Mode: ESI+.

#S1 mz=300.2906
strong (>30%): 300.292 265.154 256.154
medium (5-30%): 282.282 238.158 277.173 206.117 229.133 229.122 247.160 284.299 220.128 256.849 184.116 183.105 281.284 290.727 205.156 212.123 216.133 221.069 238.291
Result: Ion formula probably C18H38NO2+. tR 403 s.

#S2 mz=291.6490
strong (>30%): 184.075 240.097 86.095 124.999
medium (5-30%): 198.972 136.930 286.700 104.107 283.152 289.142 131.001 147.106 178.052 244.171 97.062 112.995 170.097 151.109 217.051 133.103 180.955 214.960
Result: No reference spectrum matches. Formula: undetermined. tR 433 s.

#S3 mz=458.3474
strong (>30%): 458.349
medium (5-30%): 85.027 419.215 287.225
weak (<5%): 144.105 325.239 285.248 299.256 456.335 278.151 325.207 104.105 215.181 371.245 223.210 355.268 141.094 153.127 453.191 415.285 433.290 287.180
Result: Ion formula probably C25H48NO6+. This scan alone may not settle the call. tR 422 s.

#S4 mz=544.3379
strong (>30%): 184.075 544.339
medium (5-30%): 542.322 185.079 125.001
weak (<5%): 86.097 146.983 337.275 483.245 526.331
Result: A weak lead: LPC 20:4, C28H50NO7P, [M+H]+. tR 432 s.
Assigned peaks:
544.339: C28H51NO7P+ (precursor)
184.075: C5H15NO4P+
125.001: C2H6O4P+

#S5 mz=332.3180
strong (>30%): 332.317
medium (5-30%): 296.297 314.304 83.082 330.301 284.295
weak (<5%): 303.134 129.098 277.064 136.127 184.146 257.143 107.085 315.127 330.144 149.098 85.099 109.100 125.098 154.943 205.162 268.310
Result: Ion formula probably C19H42NO3+. tR 428 s.

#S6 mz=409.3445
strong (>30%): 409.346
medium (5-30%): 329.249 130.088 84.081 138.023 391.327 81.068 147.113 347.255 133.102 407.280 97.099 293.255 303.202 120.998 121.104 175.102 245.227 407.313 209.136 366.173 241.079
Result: Ion formula C24H45N2O3+; adduct and structure open. This scan alone may not settle the call. tR 428 s.

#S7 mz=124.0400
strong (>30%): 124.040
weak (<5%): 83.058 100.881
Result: Ion formula C6H6NO2+; adduct and structure open. This scan alone may not settle the call. tR 425 s.

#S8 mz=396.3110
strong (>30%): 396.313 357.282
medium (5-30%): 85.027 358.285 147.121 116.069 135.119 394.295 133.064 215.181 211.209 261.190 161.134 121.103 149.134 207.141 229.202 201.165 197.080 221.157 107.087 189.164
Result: Ion formula probably C23H42NO4+. This scan alone may not settle the call. Some main peaks are unassigned, so the spectrum may be mixed. tR 416 s.

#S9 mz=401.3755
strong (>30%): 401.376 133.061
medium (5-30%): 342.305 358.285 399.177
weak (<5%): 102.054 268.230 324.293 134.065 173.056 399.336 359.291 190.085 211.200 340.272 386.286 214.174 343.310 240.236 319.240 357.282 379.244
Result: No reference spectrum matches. Formula candidates: C23H49N2O3+ 0.11. Fragments with one fitting formula: 102.054 C4H8NO2+. tR 416 s.

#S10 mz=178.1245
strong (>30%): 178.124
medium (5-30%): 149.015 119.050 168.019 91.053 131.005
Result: Ion formula probably C11H16NO+. This scan alone may not settle the call. tR 427 s.

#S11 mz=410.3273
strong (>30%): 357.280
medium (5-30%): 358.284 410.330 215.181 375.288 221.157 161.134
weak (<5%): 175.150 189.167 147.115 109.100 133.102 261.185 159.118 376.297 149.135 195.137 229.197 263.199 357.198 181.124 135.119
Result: Likely ChenoDeoxyCholic acid, CC(CCC(=O)O)C1CCC2C3C(O)CC4CC(O)CCC4(C)C3CCC12C or a close isomer (C24H40O4, [M+NH4]+). tR 408 s.
Structure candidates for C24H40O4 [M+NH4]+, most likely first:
Deoxycholic acid, CC(CCC(=O)O)C1CCC2C3CCC4CC(O)CCC4(C)C3CC(O)C12C, p=20%
Hyodeoxycholic acid, CC(CCC(=O)O)C1CCC2C3CC(O)C4CC(O)CCC4(C)C3CCC12C, p=12%
ChenoDeoxyCholic acid, CC(CCC(=O)O)C1CCC2C3C(O)CC4CC(O)CCC4(C)C3CCC12C, p=8%
11beta,12beta-Dihydroxy-5beta-cholan-24-oic Acid, CC(CCC(=O)O)C1CCC2C3CCC4CCCCC4(C)C3C(O)C(O)C12C, p=7%
CC(CCC(=O)O)C1CCC2C3CCC4CC(O)CCC4(C)C3C(O)CC12C, p=6%
something else, p=47%
Assigned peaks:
410.330: C24H44NO4+ (precursor)
375.288: C24H39O3+ loss of H2O + NH3
357.280: C24H37O2+ loss of 2 H2O + NH3
215.181: C16H23+
175.150: C13H19+
161.134: C12H17+
133.102: C10H13+

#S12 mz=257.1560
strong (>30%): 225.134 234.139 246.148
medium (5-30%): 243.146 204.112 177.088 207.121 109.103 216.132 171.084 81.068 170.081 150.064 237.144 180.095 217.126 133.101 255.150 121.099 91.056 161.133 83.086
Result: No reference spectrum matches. Formula: undetermined. Fragments with one fitting formula: 109.103 C8H13+, 91.056 C7H7+, 83.086 C6H11+. tR 411 s.

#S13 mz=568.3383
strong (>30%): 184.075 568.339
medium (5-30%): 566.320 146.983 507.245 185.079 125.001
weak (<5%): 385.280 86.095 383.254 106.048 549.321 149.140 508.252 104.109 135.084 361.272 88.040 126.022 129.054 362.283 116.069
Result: A weak lead: LPC 22:6, C30H50NO7P, [M+H]+. This scan alone may not settle the call. tR 435 s.
Assigned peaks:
568.339: C30H51NO7P+ (precursor)
184.075: C5H15NO4P+
125.001: C2H6O4P+

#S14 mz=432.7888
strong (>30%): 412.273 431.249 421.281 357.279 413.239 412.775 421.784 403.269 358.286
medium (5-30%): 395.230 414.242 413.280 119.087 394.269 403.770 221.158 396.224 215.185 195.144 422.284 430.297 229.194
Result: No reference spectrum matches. Formula: undetermined. Fragments with one fitting formula: 119.087 C9H11+. tR 414 s.

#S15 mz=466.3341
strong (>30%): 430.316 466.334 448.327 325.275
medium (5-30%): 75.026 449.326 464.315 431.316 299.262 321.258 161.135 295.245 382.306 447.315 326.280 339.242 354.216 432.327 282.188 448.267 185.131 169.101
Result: Ion formula C27H48NO3S+; adduct and structure open. This scan alone may not settle the call. tR 429 s.
Structure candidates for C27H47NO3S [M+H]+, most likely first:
CSCCNC(=O)CCC(C)C1CCC2C3CCC4CC(O)CCC4(C)C3CC(O)C12C, p=11%
CSCCNC(=O)CCC(C)C1CCC2C3C(O)CC4CC(O)CCC4(C)C3CCC12C, p=8%
something else, p=81%
Assigned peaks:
466.334: C27H48NO3S+ (precursor)
448.327: C27H46NO2S+ loss of H2O
430.316: C27H44NOS+ loss of 2 H2O
325.275: C20H37O3+
321.258: C24H33+
295.245: C19H35S+
282.188: C16H28NOS+
169.101: C13H13+
161.135: C9H21S+
75.026: C3H7S+

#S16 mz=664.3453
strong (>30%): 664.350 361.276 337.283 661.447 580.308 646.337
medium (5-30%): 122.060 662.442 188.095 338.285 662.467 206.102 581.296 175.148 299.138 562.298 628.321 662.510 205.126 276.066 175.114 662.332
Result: Ion formula probably C31H55NO12P+. This scan alone may not settle the call. tR 429 s.

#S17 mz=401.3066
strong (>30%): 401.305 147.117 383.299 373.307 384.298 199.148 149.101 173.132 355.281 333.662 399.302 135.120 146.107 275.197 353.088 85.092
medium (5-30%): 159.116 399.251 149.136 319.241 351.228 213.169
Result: Ion formula C26H41O3+; adduct and structure open. Some main peaks are unassigned, so the spectrum may be mixed. tR 429 s.

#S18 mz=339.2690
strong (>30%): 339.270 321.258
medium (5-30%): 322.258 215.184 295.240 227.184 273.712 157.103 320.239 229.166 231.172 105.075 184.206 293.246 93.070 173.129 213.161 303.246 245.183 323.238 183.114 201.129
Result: Ion formula probably C24H35O+. tR 414 s.

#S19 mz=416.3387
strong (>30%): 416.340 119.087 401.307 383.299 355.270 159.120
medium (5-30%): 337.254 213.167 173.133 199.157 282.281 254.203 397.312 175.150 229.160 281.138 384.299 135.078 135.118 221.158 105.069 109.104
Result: Ion formula probably C23H46NO5+. This scan alone may not settle the call. Some main peaks are unassigned, so the spectrum may be mixed. tR 427 s.

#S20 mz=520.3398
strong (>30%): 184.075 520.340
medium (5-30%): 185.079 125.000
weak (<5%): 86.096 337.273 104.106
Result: Likely the lipid LPC 18:2 (C26H50NO7P, [M+H]+). tR 433 s.
Assigned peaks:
520.340: C26H51NO7P+ (precursor)
184.075: C5H15NO4P+
125.000: C2H6O4P+

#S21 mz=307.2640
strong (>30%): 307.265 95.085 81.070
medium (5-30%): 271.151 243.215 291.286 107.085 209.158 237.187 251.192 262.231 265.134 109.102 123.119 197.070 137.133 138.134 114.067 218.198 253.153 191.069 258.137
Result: Ion formula C20H35O2+; adduct and structure open. tR 419 s.

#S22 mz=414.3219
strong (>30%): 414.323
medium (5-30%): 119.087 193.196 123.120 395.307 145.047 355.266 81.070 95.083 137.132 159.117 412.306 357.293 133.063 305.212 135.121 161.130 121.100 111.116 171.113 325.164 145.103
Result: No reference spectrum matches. Formula: undetermined. Fragments with one fitting formula: 159.117 C12H15+, 119.087 C9H11+, 111.116 C8H15+, 81.070 C6H9+. tR 404 s.

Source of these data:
Source: Mus musculus
Mass spectrometer: maXis
Health: NASH, obese, no b or t cells
Extract: ethanol-water (9:1)
Treatment: high-fat diet
Strain: C57Bl/6
Antibiotics: none
Time: 11 months
Material: feces
Method: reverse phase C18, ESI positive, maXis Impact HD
Genotype: Rag1 knockout
Study: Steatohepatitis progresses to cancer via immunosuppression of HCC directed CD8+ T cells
